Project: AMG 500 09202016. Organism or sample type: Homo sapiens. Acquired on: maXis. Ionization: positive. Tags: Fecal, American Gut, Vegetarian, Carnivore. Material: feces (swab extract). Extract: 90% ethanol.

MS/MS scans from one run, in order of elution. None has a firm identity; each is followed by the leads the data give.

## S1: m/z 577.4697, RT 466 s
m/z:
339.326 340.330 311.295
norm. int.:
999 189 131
C32H65O8+; most likely C32H64O8 as [M+H]+. No structure assigned.
Peaks: 311.295: C20H39O2+; 339.326: C22H43O2+
Candidates for C32H64O8 [M+H]+, with the chance of each: 21% CCCCCCCCCCCCCCCCCCCC(=O)OCCOCCOCCOCCOCCOCCO (in silico); 79% not listed

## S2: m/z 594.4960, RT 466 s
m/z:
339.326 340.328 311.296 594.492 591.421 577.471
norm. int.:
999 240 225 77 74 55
C32H68NO8+; most likely C32H64O8 as [M+NH4]+. No structure assigned. Much of the strong signal is not assigned to this ion.

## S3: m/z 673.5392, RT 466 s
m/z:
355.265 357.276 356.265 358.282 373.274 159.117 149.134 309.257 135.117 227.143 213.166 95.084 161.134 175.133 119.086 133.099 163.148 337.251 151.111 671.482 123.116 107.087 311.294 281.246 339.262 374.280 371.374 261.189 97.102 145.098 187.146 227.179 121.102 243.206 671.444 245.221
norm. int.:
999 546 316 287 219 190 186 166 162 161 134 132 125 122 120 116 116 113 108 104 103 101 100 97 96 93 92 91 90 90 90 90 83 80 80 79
Ion formula C42H73O6+; adduct and structure open.

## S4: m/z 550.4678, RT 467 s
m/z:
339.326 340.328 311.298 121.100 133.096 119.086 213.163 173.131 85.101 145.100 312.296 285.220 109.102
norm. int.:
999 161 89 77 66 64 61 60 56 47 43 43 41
Best ion formula, uncertain: C30H64NO7+. This ion alone may not settle the call. Much of the strong signal is not assigned to this ion.

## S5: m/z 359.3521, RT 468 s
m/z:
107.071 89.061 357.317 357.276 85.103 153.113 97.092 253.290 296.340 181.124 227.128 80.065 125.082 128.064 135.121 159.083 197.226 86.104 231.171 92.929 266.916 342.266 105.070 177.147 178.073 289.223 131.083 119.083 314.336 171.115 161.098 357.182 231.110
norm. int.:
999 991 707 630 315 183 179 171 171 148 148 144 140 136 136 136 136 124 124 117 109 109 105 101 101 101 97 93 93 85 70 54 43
Best ion formula, uncertain: C22H47O3+.

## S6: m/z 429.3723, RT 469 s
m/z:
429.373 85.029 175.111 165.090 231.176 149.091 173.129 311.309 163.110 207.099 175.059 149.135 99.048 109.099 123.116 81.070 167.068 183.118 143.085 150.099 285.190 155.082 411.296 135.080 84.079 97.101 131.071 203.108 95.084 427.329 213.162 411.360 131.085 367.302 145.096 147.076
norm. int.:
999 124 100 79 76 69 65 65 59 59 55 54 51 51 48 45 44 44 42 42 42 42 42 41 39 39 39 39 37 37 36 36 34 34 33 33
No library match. No confident formula. Small ions: 135.080 C9H11O+, 81.070 C6H9+.

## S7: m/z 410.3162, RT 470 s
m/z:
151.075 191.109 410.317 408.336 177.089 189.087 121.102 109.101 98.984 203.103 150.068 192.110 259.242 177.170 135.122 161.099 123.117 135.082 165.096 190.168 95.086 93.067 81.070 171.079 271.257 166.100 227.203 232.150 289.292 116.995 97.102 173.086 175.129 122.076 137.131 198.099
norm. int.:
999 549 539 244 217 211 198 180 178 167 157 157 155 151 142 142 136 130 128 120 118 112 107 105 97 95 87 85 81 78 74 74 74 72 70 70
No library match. No confident formula. Small ions: 123.117 C9H15+, 121.102 C9H13+, 109.101 C8H13+, 95.086 C7H11+, 81.070 C6H9+.

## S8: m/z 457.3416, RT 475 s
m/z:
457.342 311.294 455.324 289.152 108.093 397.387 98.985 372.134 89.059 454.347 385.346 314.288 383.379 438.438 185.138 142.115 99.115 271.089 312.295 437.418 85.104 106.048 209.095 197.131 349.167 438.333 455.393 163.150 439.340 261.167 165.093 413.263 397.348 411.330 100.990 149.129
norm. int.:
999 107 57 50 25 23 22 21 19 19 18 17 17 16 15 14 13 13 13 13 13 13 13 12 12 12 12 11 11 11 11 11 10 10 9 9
Best ion formula, uncertain: C24H51NaO4P+. This ion alone may not settle the call.

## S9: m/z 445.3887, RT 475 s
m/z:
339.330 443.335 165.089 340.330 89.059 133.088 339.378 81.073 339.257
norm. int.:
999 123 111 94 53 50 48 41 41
Best ion formula, uncertain: C26H53O5+. This spectrum alone may not be enough to confirm it. Much of the strong signal is not assigned to this ion.

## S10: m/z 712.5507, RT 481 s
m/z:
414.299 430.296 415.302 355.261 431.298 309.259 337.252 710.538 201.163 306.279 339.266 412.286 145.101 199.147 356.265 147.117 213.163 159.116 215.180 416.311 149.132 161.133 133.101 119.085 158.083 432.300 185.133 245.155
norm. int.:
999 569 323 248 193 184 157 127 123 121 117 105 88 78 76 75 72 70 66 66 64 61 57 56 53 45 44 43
[M+H]+ of C44H73NO6; a weak lead is CCCCCC=CCC=CCCCCCCCC(=O)OC1CCC2(C)C(CCC3C2CC(O)C2(C)C(C(C)CCC(=O)NCC(=O)O)CCC32)C1 or something close to it.
Peaks: 119.085: C9H11+; 133.101: C10H13+; 145.101: C11H13+; 147.117: C11H15+; 149.132: C11H17+; 159.116: C12H15+; 161.133: C12H17+; 185.133: C14H17+; 199.147: C15H19+; 215.180: C16H23+; 245.155: C16H21O2+; 306.279: C20H36NO+; 412.286: C26H38NO3+; 430.296: C26H40NO4+
Candidates for C44H73NO6 [M+H]+, with the chance of each: 39% CCCCCC=CCC=CCCCCCCCC(=O)OC1CCC2(C)C(CCC3C2CC(O)C2(C)C(C(C)CCC(=O)NCC(=O)O)CCC32)C1; 3% CCCCCC=CCC=CCCCCCCCC(=O)OC1CCC2(C)C(C1)CC(O)C1C2CCC2(C)C(C(C)CCC(=O)NCC(=O)O)CCC12 (in silico); 58% not listed

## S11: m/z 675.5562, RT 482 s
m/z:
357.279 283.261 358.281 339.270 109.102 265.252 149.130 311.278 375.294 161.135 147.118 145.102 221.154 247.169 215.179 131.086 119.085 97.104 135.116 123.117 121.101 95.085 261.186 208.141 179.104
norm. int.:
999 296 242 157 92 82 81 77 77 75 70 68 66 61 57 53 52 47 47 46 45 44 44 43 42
C42H75O6+; most likely C42H74O6 as [M+H]+. No structure assigned.
Peaks: 95.085: C7H11+; 109.102: C8H13+; 119.085: C9H11+; 121.101: C9H13+; 123.117: C9H15+; 131.086: C10H11+; 135.116: C10H15+; 145.102: C11H13+; 215.179: C16H23+; 221.154: C14H21O2+; 247.169: C16H23O2+; 261.186: C17H25O2+; 357.279: C24H37O2+
Candidates for C42H74O6 [M+H]+, with the chance of each: 8% CCCCCCC(O)CCCCCCCCCCC(=O)OC1CCC2(C)C(CCC3C2CC(O)C2(C)C(C(C)CCC(=O)O)CCC32)C1 (in silico); 6% CCCCCCC(O)CCCCCCCCCCC(=O)OC1CCC2(C)C(C1)CC(O)C1C2CCC2(C)C(C(C)CCC(=O)O)CCC12 (in silico); 86% not listed

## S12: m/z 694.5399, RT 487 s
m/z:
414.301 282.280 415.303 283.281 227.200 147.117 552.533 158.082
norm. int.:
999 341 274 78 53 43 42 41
[M+H-H2O]+ of C44H73NO6; a weak lead is CCCCCC=CCC=CCCCCCCCC(=O)OC1CCC2(C)C(CCC3C2CC(O)C2(C)C(C(C)CCC(=O)NCC(=O)O)CCC32)C1 or something close to it.
Peaks: 147.117: C11H15+; 158.082: C7H12NO3+; 227.200: C14H27O2+; 282.280: C18H36NO+; 414.301: C26H40NO3+
Candidates, with the chance of each: 53% CCCCCC=CCC=CCCCCCCCC(=O)OC1CCC2(C)C(CCC3C2CC(O)C2(C)C(C(C)CCC(=O)NCC(=O)O)CCC32)C1 as [M+H-H2O]+; 3% CCC=CCC=CCC=CCCCCCCCC(=O)OC1CCC2(C)C(CCC3C2CCC2(C)C(C(C)CCC(=O)NCC(=O)O)CCC32)C1 as [M+H]+; 44% not listed

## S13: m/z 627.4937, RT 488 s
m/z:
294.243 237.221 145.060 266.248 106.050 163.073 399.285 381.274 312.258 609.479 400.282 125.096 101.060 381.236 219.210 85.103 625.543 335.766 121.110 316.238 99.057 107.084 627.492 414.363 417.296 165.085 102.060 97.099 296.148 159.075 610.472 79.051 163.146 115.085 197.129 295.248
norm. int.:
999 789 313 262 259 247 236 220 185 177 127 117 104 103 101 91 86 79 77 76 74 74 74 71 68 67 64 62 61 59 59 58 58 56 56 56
[M+H]+ of C35H66N2O7; probably NAGlySer 14:0/16:0, CCCCCCCCCCCCCC(=O)OC(CCCCCCCC)CCCCCCC(=O)NCC(=O)NC(CO)C(=O)O or a near isomer.
Peaks: 101.060: C5H9O2+; 106.050: C3H8NO3+; 125.096: C8H13O+; 145.060: C5H9N2O3+; 197.129: C10H17N2O2+; 219.210: C16H27+; 237.221: C16H29O+; 266.248: C17H32NO+; 294.243: C18H32NO2+; 381.274: C21H37N2O4+; 399.285: C21H39N2O5+; 417.296: C21H41N2O6+; 627.492: precursor
Candidates for C35H66N2O7 [M+H]+, with the chance of each: 44% NAGlySer 14:0/16:0, CCCCCCCCCCCCCC(=O)OC(CCCCCCCC)CCCCCCC(=O)NCC(=O)NC(CO)C(=O)O; 6% CCCCCCCCCCCCCCCCCCCC(=O)OC(CCC)CCCCCC(=O)NCC(=O)NC(CO)C(=O)O; 5% CCCCCCCCCCCCCCCCCC(=O)OC(CCCCC)CCCCCC(=O)NCC(=O)NC(CO)C(=O)O; 4% CCCCCCCCCCCCCCCCCCC(=O)OC(CCCC)CCCCCC(=O)NCC(=O)NC(CO)C(=O)O; 4% CCCCCCCCCCCC(CCCCCCCC(=O)NCC(=O)NC(CO)C(=O)O)OC(=O)CCCCCCCCC; 37% not listed

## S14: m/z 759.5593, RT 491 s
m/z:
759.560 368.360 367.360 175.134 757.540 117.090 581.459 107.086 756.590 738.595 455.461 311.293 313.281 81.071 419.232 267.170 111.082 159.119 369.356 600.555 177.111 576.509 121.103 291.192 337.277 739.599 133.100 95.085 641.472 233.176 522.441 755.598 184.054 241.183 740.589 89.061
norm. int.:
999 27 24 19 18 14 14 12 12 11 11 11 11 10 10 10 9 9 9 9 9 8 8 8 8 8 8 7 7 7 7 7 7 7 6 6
Best ion formula, uncertain: C40H80NaO11+. This ion alone may not settle the call.

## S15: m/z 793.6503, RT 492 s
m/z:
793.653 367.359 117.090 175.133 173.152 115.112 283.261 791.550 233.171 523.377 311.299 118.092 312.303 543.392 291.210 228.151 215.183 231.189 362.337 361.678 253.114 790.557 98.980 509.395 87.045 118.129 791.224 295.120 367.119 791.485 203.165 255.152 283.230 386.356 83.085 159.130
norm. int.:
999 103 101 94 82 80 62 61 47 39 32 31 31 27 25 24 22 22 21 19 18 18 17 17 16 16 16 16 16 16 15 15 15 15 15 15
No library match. No confident formula. Small ions: 115.112 C7H15O+, 87.045 C4H7O2+.

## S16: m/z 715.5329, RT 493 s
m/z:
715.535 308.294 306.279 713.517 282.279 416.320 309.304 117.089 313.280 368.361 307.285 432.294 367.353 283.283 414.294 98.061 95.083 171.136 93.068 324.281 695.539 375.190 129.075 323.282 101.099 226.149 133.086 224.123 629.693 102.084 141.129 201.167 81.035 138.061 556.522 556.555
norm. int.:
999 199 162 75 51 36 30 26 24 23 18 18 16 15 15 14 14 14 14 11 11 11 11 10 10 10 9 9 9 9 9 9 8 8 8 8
Best ion formula, uncertain: C38H76NaO10+. This ion alone may not settle the call.
